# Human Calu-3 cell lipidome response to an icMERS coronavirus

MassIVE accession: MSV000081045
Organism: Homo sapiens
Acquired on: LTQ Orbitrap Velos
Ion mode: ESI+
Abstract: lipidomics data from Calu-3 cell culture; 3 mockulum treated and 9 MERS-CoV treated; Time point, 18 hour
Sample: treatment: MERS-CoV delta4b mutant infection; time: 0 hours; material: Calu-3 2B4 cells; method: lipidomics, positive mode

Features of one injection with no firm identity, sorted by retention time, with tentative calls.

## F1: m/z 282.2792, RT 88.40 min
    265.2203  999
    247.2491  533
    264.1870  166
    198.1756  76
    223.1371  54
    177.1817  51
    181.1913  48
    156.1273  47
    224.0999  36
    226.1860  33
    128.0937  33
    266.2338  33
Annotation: Tentative composition C18H36NO+. Some main peaks are unassigned, so the spectrum may be mixed.

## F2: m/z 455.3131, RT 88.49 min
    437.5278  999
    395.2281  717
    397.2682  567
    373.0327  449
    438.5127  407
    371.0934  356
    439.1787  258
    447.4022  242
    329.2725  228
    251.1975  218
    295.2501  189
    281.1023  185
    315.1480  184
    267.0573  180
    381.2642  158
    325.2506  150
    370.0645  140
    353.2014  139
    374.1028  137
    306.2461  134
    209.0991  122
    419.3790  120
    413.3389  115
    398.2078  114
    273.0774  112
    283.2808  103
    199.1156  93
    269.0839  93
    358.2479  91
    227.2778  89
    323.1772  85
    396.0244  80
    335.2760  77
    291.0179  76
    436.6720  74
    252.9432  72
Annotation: Tentative composition C27H44NaO4+. Another ion of the same compound would help confirm this.

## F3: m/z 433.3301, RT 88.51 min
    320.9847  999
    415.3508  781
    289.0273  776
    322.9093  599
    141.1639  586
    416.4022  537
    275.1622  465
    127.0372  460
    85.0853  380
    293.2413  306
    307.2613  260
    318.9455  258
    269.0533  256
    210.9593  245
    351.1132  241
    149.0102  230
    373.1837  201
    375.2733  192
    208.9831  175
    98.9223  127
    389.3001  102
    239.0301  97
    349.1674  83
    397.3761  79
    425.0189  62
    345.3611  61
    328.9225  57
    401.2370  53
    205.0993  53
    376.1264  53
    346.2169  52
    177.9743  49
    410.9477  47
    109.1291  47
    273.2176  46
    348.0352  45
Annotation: Tentative composition C27H45O4+. Some main peaks are unassigned, so the spectrum may be mixed.

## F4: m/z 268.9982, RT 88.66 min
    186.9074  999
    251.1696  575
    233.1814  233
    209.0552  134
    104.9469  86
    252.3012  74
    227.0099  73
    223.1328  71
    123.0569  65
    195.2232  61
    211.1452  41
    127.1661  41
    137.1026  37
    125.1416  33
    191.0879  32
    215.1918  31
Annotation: Reads as salt cluster ion (C6H9O6Na4+). This scan alone may not settle the call.

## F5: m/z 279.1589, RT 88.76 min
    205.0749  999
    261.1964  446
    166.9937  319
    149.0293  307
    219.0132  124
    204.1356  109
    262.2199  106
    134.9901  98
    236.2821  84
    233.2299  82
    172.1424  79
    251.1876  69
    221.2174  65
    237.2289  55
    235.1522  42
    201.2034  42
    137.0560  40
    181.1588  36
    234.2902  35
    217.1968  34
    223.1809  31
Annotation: Composition C16H23O4+; not identified further. This scan alone may not settle the call. Some main peaks are unassigned, so the spectrum may be mixed.

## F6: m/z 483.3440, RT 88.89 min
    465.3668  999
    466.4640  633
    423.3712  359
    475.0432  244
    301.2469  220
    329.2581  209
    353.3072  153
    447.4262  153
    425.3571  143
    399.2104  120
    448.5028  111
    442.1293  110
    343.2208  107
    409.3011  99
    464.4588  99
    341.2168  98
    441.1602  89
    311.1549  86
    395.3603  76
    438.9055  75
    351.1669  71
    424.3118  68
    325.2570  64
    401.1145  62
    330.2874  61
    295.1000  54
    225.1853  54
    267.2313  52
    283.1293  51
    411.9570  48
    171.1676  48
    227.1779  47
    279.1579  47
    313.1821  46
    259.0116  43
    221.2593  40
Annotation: Tentative composition C29H48NaO4+. Another ion of the same compound would help confirm this.

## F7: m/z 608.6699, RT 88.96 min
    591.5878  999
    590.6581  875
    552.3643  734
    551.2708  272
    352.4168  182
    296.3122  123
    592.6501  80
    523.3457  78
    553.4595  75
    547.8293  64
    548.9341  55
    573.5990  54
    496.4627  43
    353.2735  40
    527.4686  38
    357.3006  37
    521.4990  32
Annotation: Tentative composition C41H86NO+.

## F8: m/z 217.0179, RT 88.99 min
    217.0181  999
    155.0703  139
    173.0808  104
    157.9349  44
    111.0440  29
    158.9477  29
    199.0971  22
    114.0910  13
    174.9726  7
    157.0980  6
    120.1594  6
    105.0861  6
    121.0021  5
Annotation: By mass alone: 111.0440 C6H7O2+.
